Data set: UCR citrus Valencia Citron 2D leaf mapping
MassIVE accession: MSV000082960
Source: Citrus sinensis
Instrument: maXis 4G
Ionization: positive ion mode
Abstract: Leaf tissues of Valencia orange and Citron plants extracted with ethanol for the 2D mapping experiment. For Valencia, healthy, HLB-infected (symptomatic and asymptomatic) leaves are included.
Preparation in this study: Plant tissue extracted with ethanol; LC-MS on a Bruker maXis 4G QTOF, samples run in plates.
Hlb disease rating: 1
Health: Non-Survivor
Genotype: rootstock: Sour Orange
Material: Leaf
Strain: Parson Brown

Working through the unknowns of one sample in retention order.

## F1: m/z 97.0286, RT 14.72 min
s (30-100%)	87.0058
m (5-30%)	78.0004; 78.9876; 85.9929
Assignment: Tentative composition C5H5O2+. This scan alone may not settle the call. Some main peaks are unassigned, so the spectrum may be mixed.

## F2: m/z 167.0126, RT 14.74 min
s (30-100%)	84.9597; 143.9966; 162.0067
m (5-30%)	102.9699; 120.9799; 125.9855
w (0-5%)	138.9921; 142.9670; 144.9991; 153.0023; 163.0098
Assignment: Probably not a sample metabolite as such: calcium adduct ion, CaC5H7N2O2+. Estimated probability 0.86.

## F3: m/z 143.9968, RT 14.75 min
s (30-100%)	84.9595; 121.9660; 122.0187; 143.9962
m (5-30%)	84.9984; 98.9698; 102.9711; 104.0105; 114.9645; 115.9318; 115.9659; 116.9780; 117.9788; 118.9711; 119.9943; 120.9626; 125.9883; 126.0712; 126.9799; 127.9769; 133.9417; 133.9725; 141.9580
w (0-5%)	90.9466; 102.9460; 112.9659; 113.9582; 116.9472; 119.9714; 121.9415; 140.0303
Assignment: Reads as inorganic or metal-containing ion. This scan alone may not settle the call. Estimated probability 0.78.
